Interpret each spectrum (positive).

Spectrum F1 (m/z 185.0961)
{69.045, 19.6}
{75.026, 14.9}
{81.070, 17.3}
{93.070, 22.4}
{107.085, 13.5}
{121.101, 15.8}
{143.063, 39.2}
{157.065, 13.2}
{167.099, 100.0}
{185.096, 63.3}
Ion formula probably C13H13O+. May be an in-source fragment. Much of the strong signal is not assigned to this ion. tR 598 s.

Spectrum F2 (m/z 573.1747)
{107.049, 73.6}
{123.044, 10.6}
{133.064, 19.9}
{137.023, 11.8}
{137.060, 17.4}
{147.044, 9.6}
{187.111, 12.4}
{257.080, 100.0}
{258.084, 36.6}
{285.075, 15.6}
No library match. Tentative formulas, best first: C20H33N2O17+ (score 0.20, explains 100%). Small ions: 107.049 C7H7O+. tR 597 s.

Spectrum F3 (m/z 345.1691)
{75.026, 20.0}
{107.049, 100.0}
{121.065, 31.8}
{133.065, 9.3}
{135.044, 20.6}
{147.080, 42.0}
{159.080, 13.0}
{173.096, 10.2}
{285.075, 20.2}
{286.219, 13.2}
Ion C20H25O5+, likely [M+H]+ of C20H24O5; structure open. tR 596 s.
Peak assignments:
  107.049 = C7H7O+
  121.065 = C8H9O+
  133.065 = C9H9O+
  135.044 = C8H7O2+
  147.080 = C10H11O+ (loss of C10H14O4)
  159.080 = C11H11O+ (loss of C9H14O4)
  173.096 = C12H13O+ (loss of C8H12O4)

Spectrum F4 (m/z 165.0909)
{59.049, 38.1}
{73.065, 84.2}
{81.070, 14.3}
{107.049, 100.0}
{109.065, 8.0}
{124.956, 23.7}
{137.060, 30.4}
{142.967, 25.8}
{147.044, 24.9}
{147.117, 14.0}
Ion C10H13O2+, likely [M+H]+ of C10H12O2; structure open. tR 595 s.
Chance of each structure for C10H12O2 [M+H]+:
  4-(4-Hydroxyphenyl)butan-2-one, CC(=O)CCc1ccc(O)cc1: 0.43
  4-Methyl-2-phenyl-1,3-dioxolane, CC1COC(c2ccccc2)O1: 0.04
  something else: 0.53
Peak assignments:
  59.049 = C3H7O+ (loss of C7H6O)
  73.065 = C4H9O+ (loss of C6H4O)
  81.070 = C6H9+ (loss of C4H4O2)
  107.049 = C7H7O+ (loss of C3H6O)
  109.065 = C7H9O+ (loss of C3H4O)
  137.060 = C8H9O2+ (loss of C2H4)

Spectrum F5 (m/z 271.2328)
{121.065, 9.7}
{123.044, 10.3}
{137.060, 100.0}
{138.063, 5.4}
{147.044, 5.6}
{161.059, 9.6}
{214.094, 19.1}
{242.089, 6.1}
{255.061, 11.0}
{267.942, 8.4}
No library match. Formula: undetermined. tR 600 s.

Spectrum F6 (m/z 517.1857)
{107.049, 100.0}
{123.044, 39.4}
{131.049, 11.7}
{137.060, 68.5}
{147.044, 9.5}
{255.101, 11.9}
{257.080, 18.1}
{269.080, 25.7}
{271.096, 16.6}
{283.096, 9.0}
Ion formula probably C30H29O8+. tR 595 s.
Peak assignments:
  107.049 = C7H7O+
  123.044 = C7H7O2+
  131.049 = C9H7O+
  137.060 = C8H9O2+
  147.044 = C9H7O2+
  255.101 = C16H15O3+
  257.080 = C15H13O4+
  269.080 = C16H13O4+
  271.096 = C16H15O4+
  283.096 = C17H15O4+

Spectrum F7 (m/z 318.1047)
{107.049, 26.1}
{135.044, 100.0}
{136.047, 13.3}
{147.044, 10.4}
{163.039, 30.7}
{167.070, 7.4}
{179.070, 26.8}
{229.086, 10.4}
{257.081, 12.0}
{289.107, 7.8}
Ion C17H17O6+, likely [M+H]+ of C17H16O6; structure open. What was isolated is the M+1 isotope of that ion. tR 600 s.

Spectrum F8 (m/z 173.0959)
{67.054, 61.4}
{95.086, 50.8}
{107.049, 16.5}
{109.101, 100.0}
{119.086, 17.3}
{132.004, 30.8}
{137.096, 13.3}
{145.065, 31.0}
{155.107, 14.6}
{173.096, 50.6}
The ion is C12H13O+. tR 593 s.

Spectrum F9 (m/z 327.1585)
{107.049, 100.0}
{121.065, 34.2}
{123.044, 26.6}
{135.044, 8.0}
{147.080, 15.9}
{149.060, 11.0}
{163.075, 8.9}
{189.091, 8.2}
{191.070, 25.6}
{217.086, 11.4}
Ion C20H23O4+, likely [M+H]+ of C20H22O4; structure open. tR 594 s.
Peak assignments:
  107.049 = C7H7O+
  121.065 = C8H9O+
  123.044 = C7H7O2+
  135.044 = C8H7O2+ (loss of C12H16O2)
  147.080 = C10H11O+ (loss of C10H12O3)
  149.060 = C9H9O2+ (loss of C11H14O2)
  163.075 = C10H11O2+ (loss of C10H12O2)
  189.091 = C12H13O2+ (loss of C8H10O2)
  191.070 = C11H11O3+ (loss of C9H12O)
  217.086 = C13H13O3+ (loss of C7H10O)

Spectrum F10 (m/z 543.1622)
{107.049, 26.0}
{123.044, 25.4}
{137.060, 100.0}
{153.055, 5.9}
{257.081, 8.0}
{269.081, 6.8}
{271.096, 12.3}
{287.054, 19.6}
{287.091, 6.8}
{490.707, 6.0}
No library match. Tentative formulas, best first: C29H28NaO9+ (score 0.32, explains 80%); C31H27O9+ (score 0.11, explains 76%). Small ions: 153.055 C8H9O3+, 123.044 C7H7O2+, 107.049 C7H7O+. tR 601 s.

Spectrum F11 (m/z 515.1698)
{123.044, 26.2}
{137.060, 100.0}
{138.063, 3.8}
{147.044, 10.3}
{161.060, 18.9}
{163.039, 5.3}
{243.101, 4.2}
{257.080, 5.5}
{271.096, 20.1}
The ion is C30H27O8+. This scan alone may not settle the call. tR 601 s.
Peak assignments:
  123.044 = C7H7O2+
  137.060 = C8H9O2+
  147.044 = C9H7O2+
  161.060 = C10H9O2+
  163.039 = C9H7O3+
  243.101 = C15H15O3+
  257.080 = C15H13O4+
  271.096 = C16H15O4+

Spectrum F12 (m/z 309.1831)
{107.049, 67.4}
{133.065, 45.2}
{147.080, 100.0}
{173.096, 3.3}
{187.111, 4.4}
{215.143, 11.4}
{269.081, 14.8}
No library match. Tentative formulas, best first: C21H25O2+ (score 0.42, explains 77%); C14H30O5P+ (score 0.15, explains 69%). Small ions: 107.049 C7H7O+. tR 602 s.

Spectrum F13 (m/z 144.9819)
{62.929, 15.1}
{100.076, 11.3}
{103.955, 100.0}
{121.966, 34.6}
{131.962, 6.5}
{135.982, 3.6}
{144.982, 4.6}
Reads as inorganic or metal-containing ion. tR 598 s.

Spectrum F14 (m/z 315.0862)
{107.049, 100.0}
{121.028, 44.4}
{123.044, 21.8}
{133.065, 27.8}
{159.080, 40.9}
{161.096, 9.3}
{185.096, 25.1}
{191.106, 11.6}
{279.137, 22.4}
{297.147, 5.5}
Ion C17H15O6+, likely [M+H]+ of C17H14O6; structure open. tR 599 s.
Peak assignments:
  107.049 = C7H7O+
  121.028 = C7H5O2+ (loss of C10H10O4)
  123.044 = C7H7O2+ (loss of C10H8O4)
  133.065 = C9H9O+ (loss of C8H6O5)
  159.080 = C11H11O+ (loss of C6H4O5)
  185.096 = C13H13O+ (loss of C4H2O5)

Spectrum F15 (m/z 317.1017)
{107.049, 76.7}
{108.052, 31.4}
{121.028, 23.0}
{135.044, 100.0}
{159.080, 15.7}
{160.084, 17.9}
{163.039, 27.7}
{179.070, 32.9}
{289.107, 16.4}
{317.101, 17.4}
Ion C17H17O6+, likely [M+H]+ of C17H16O6; structure open. tR 600 s.
Chance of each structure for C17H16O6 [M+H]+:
  COc1cc(C2COc3cc(O)ccc3C2=O)cc(OC)c1O: 0.10
  violanone, COc1ccc(C2COc3cc(O)ccc3C2=O)c(OC)c1O: 0.09
  COc1cc(C2COc3cc(O)ccc3C2=O)cc(O)c1OC (in silico): 0.08
  something else: 0.73
Peak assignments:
  107.049 = C7H7O+
  121.028 = C7H5O2+ (loss of C10H12O4)
  135.044 = C8H7O2+ (loss of C9H10O4)
  159.080 = C11H11O+ (loss of C6H6O5)
  163.039 = C9H7O3+ (loss of C8H10O3)
  179.070 = C10H11O3+ (loss of C7H6O3)
  289.107 = C16H17O5+ (loss of CO)
  317.101 = precursor

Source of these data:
Organisms in the study include: Aspergillaceae sp., Meruliaceae sp.
Mass spectrometer: Q Exactive Plus
Run details: extract: 50/50 methanol/water; material: unwetted wood shavings
Dataset: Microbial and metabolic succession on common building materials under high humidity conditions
